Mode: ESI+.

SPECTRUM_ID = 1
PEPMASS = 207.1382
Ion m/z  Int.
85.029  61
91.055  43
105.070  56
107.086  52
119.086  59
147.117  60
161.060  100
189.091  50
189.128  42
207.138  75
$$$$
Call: Composition C13H19O2+; not identified further. CE 27.5.
Peaks:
85.029 C4H5O2+ (loss of C9H14)
91.055 C7H7+ (loss of C6H12O2)
105.070 C8H9+ (loss of C5H10O2)
107.086 C8H11+ (loss of C5H8O2)
119.086 C9H11+ (loss of C4H8O2)
147.117 C11H15+ (loss of C2H4O2)
189.128 C13H17O+ (loss of H2O)
207.138 precursor

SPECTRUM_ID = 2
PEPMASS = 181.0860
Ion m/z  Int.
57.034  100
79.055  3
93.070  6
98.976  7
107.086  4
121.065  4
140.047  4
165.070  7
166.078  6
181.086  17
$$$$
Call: C10H13O3+; most likely C10H12O3 as [M+H]+. No structure assigned. CE 27.5.
Peaks:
57.034 C3H5O+ (loss of C7H8O2)
93.070 C7H9+ (loss of C3H4O3)
181.086 precursor
Candidates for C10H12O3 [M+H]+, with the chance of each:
27% CCC(=O)c1ccc(O)c(OC)c1
73% none of these

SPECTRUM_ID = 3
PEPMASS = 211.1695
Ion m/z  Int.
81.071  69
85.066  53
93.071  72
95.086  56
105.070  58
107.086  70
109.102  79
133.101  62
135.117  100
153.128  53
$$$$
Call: C13H23O2+; most likely C13H22O2 as [M+H]+. No structure assigned. CE 27.5.
Peaks:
81.071 C6H9+ (loss of C7H14O2)
85.066 C5H9O+ (loss of C8H14O)
93.071 C7H9+ (loss of C6H14O2)
95.086 C7H11+ (loss of C6H12O2)
105.070 C8H9+ (loss of C5H14O2)
107.086 C8H11+ (loss of C5H12O2)
109.102 C8H13+ (loss of C5H10O2)
133.101 C10H13+ (loss of C3H10O2)
135.117 C10H15+ (loss of C3H8O2)
153.128 C10H17O+ (loss of C3H6O)

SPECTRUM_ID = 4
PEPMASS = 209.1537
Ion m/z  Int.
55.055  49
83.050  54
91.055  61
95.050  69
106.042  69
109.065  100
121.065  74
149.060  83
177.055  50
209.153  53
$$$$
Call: By mass alone: 121.065 C8H9O+, 109.065 C7H9O+, 95.050 C6H7O+, 91.055 C7H7+, 83.050 C5H7O+. No confident formula. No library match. CE 27.5.

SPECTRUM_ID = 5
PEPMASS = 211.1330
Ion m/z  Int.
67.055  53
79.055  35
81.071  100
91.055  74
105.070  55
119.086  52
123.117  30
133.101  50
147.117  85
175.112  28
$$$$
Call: Tentatively the lipid FA 12:2;O2 (C12H20O4, [M+H-H2O]+). CE 27.5.
Peaks:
67.055 C5H7+ (loss of C7H12O3)
79.055 C6H7+ (loss of C6H12O3)
81.071 C6H9+ (loss of C6H10O3)
91.055 C7H7+ (loss of C5H12O3)
105.070 C8H9+ (loss of C4H10O3)
119.086 C9H11+ (loss of C3H8O3)
123.117 C9H15+ (loss of C3H4O3)
133.101 C10H13+ (loss of C2H6O3)
147.117 C11H15+ (loss of CH2O2 + H2O)
175.112 C12H15O+ (loss of 2 H2O)

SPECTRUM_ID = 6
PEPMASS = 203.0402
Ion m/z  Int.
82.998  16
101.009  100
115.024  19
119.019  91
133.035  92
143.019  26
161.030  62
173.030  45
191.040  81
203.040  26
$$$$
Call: Precursor loses CH2O to 173.030, C2H2O to 161.030, C2H4O2 to 143.019. No confident formula. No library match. CE 27.5.

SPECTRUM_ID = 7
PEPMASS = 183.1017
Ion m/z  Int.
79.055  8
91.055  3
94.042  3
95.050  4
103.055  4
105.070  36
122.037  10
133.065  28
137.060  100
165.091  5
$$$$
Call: [M+H]+ of C10H14O3; best candidate, uncertain: Dihydroconiferyl alcohol, COc1cc(CCCO)ccc1O. Likely class: Phenols. CE 27.5.
Peaks:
79.055 C6H7+ (loss of C4H8O3)
105.070 C8H9+ (loss of C2H6O3)
133.065 C9H9O+ (loss of CH6O2)
137.060 C8H9O2+ (loss of C2H6O)
165.091 C10H13O2+ (loss of H2O)
Candidates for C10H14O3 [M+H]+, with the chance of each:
69% Dihydroconiferyl alcohol, COc1cc(CCCO)ccc1O
6% 5-(3-Hydroxypropyl)-2-methoxyphenol, COc1ccc(CCCO)cc1O
25% none of these

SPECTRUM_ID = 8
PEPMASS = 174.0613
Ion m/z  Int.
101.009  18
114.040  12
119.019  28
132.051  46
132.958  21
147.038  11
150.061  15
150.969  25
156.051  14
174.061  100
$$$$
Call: Precursor loses H2O to 156.051, C2H2O to 132.051, C2H4O2 to 114.040. No confident formula. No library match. CE 27.5.

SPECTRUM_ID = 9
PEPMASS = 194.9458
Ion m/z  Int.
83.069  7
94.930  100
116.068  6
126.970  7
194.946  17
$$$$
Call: Likely inorganic or metal-containing ion. CE 27.5.

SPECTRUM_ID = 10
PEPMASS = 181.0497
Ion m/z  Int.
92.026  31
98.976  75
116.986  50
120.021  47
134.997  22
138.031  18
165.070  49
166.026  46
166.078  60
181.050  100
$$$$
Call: Tentative composition C9H9O4+. CE 27.5.

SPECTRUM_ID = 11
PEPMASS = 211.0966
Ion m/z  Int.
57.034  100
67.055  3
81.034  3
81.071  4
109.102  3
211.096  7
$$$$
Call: C11H15O4+; most likely C11H14O4 as [M+H]+. No structure assigned. CE 27.5.
Peaks:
57.034 C3H5O+ (loss of C8H10O3)
211.096 precursor

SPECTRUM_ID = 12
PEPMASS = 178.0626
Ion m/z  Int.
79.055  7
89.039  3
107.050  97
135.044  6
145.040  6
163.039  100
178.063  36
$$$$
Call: By mass alone: 107.050 C7H7O+. No confident formula. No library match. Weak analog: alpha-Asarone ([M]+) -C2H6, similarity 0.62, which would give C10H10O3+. CE 27.5.

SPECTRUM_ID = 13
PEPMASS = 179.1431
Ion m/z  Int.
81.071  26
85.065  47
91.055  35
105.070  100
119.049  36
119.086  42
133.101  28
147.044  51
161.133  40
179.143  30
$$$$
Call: C12H19O+; most likely C12H18O as [M+H]+. No structure assigned. CE 27.5.
Peaks:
81.071 C6H9+ (loss of C6H10O)
85.065 C5H9O+ (loss of C7H10)
91.055 C7H7+ (loss of C5H12O)
105.070 C8H9+ (loss of C4H10O)
119.086 C9H11+ (loss of C3H8O)
133.101 C10H13+ (loss of C2H6O)
161.133 C12H17+ (loss of H2O)
179.143 precursor

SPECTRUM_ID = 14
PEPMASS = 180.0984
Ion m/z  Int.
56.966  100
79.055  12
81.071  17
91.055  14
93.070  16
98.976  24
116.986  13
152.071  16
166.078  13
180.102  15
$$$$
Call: By mass alone: 81.071 C6H9+. No confident formula. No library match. CE 27.5.

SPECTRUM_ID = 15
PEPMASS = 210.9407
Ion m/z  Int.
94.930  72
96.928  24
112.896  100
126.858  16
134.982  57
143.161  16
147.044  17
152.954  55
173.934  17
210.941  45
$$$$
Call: Likely inorganic or metal-containing ion. CE 27.5.

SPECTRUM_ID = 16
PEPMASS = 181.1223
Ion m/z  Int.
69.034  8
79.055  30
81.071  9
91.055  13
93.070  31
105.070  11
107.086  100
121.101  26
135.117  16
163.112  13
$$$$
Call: C11H17O2+; most likely C11H16O2 as [M+H]+. No structure assigned. CE 27.5.
Peaks:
69.034 C4H5O+ (loss of C7H12O)
79.055 C6H7+ (loss of C5H10O2)
81.071 C6H9+ (loss of C5H8O2)
91.055 C7H7+ (loss of C4H10O2)
93.070 C7H9+ (loss of C4H8O2)
105.070 C8H9+ (loss of C3H8O2)
107.086 C8H11+ (loss of C3H6O2)
121.101 C9H13+ (loss of C2H4O2)
135.117 C10H15+ (loss of CH2O2)
163.112 C11H15O+ (loss of H2O)

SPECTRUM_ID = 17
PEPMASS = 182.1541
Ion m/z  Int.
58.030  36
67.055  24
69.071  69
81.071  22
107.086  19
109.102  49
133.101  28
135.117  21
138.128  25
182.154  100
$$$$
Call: C11H20NO+; most likely C11H19NO as [M+H]+. No structure assigned. CE 27.5.
Peaks:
58.030 C2H4NO+ (loss of C9H16)
67.055 C5H7+ (loss of C6H13NO)
69.071 C5H9+ (loss of C6H11NO)
81.071 C6H9+ (loss of C5H11NO)
107.086 C8H11+ (loss of C3H9NO)
109.102 C8H13+ (loss of C3H7NO)
133.101 C10H13+ (loss of CH7NO)
135.117 C10H15+ (loss of CH5NO)
138.128 C9H16N+ (loss of C2H4O)
182.154 precursor

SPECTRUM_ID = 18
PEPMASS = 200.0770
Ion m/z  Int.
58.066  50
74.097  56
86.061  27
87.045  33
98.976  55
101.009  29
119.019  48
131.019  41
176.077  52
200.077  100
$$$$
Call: No confident formula. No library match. CE 27.5.

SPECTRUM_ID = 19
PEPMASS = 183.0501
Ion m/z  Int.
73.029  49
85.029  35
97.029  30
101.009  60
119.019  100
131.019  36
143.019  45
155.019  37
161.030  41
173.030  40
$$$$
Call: Precursor loses C2H4 to 155.019. No confident formula. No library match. CE 27.5.

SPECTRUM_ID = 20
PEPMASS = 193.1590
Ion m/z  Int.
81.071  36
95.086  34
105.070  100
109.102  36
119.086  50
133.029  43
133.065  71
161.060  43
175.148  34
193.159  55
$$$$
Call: Precursor loses H2O to 175.148. By mass alone: 119.086 C9H11+, 109.102 C8H13+, 105.070 C8H9+, 95.086 C7H11+, 81.071 C6H9+. No confident formula. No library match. CE 27.5.

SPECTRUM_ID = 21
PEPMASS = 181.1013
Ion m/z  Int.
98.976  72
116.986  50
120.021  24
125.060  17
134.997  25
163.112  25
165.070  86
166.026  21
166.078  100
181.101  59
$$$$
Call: Composition C14H13+; not identified further. CE 27.5.

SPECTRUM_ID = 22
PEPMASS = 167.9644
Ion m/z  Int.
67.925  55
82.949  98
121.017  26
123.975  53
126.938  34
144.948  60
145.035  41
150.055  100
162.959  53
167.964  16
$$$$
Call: Precursor loses CO2 to 123.975. No confident formula. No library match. CE 27.5.

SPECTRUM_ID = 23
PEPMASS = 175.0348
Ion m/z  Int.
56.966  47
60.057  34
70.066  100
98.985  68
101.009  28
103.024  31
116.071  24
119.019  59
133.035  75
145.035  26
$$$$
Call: No confident formula. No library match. CE 27.5.

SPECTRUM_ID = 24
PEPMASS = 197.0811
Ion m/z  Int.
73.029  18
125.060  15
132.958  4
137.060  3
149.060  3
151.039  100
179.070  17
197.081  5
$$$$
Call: [M+H]+ of C10H12O4; best candidate, uncertain: beta-Hydroxypropiovanillone, COc1cc(C(=O)CCO)ccc1O. Likely class: Organooxygen compounds. CE 27.5.
Peaks:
73.029 C3H5O2+ (loss of C7H8O2)
125.060 C7H9O2+ (loss of C3H4O2)
151.039 C8H7O3+ (loss of C2H6O)
179.070 C10H11O3+ (loss of H2O)
197.081 precursor
Candidates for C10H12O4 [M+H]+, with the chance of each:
62% beta-Hydroxypropiovanillone, COc1cc(C(=O)CCO)ccc1O
38% none of these

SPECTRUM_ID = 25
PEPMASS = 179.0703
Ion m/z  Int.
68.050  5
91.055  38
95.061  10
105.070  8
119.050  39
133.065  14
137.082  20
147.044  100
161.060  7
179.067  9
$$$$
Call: [M+H]+ of C10H10O3; best candidate, uncertain: Methyl 4-hydroxycinnamate, COC(=O)C=Cc1ccc(O)cc1. CE 27.5.
Peaks:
91.055 C7H7+ (loss of C3H4O3)
105.070 C8H9+ (loss of C2H2O3)
119.050 C8H7O+ (loss of C2H4O2)
133.065 C9H9O+ (loss of CH2O2)
147.044 C9H7O2+ (loss of CH4O)
161.060 C10H9O2+ (loss of H2O)
Candidates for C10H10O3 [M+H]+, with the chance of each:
65% Methyl 4-hydroxycinnamate, COC(=O)C=Cc1ccc(O)cc1
35% none of these

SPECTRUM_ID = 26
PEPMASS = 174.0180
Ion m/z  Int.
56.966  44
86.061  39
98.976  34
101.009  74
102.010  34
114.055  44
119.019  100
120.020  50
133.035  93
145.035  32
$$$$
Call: No confident formula. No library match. CE 27.5.

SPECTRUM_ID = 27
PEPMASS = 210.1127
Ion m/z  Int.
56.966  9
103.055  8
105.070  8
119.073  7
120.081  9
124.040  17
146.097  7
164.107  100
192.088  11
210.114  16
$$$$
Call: Likely 2-(2-hydroxyethylamino)-3-phenylpropanoic acid, O=C(O)C(Cc1ccccc1)NCCO (C11H15NO3, [M+H]+). Likely class: Carboxylic acids and derivatives. CE 27.5.
Peaks:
103.055 C8H7+ (loss of C3H9NO3)
105.070 C8H9+ (loss of C3H7NO3)
120.081 C8H10N+ phenylalanine immonium
124.040 C6H6NO2+ (loss of C5H10O)
146.097 C10H12N+ (loss of CH2O2 + H2O)
164.107 C10H14NO+ (loss of CH2O2)
210.114 precursor
Candidates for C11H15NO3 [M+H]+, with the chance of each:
72% 2-(2-hydroxyethylamino)-3-phenylpropanoic acid, O=C(O)C(Cc1ccccc1)NCCO
28% none of these

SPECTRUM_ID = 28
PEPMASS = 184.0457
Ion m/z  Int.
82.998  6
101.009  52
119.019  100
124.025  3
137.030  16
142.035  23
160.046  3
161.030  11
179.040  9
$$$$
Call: Likely magnesium adduct ion: MgC6H10NO4+. CE 27.5.

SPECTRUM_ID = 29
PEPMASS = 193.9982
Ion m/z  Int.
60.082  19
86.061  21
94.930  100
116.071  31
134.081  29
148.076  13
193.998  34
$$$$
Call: No confident formula. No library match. CE 27.5.

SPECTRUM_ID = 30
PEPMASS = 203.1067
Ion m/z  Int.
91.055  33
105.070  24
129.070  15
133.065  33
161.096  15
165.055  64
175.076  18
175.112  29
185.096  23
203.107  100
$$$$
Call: Composition C13H15O2+; not identified further. CE 27.5.
Peaks:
91.055 C7H7+ (loss of C6H8O2)
105.070 C8H9+ (loss of C5H6O2)
129.070 C10H9+ (loss of C3H6O2)
133.065 C9H9O+ (loss of C4H6O)
161.096 C11H13O+ (loss of C2H2O)
175.076 C11H11O2+ (loss of C2H4)
175.112 C12H15O+ (loss of CO)
185.096 C13H13O+ (loss of H2O)
203.107 precursor

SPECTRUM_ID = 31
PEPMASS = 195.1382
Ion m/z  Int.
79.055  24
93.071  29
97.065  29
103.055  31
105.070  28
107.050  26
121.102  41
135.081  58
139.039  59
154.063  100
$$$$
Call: Composition C12H19O2+; not identified further. CE 27.5.
Peaks:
79.055 C6H7+ (loss of C6H12O2)
93.071 C7H9+ (loss of C5H10O2)
97.065 C6H9O+ (loss of C6H10O)
103.055 C8H7+ (loss of C4H12O2)
105.070 C8H9+ (loss of C4H10O2)
107.050 C7H7O+ (loss of C5H12O)
121.102 C9H13+ (loss of C3H6O2)
135.081 C9H11O+ (loss of C3H8O)

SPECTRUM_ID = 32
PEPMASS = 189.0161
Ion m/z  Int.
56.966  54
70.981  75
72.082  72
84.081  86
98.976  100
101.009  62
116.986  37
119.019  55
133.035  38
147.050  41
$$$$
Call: No confident formula. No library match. CE 27.5.

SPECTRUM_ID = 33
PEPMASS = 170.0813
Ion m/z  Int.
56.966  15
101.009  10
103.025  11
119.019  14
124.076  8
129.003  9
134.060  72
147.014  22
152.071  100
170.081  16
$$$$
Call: C8H12NO3+; most likely C8H11NO3 as [M+H]+. No structure assigned. CE 27.5.
Peaks:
124.076 C7H10NO+ (loss of CH2O2)
134.060 C8H8NO+ (loss of 2 H2O)
152.071 C8H10NO2+ (loss of H2O)
170.081 precursor
Candidates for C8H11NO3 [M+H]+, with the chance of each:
26% pyridoxine, Cc1ncc(CO)c(CO)c1O
7% 2,5-bis(hydroxymethyl)-4-methylpyridin-3-ol, Cc1c(CO)cnc(CO)c1O
67% none of these

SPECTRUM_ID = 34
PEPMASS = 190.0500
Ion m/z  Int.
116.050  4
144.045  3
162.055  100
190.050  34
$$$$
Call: Likely Kynurenic acid, O=C(O)c1cc(=O)c2ccccc2[nH]1 (C10H7NO3, [M+H]+). Likely class: Quinolines and derivatives. CE 27.5.
Peaks:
162.055 C9H8NO2+ (loss of CO)
190.050 precursor
Candidates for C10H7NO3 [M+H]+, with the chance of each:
79% Kynurenic acid, O=C(O)c1cc(=O)c2ccccc2[nH]1
5% 8-hydroxy-2-quinolinecarboxylic acid, O=C(O)c1ccc2cccc(O)c2n1
16% none of these

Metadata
Species named by the depositors: Helianthus annuus
MS platform: Q Exactive
Data set: Reference metabolome of Helianthus annuus, several tissues, redundant spectra removed
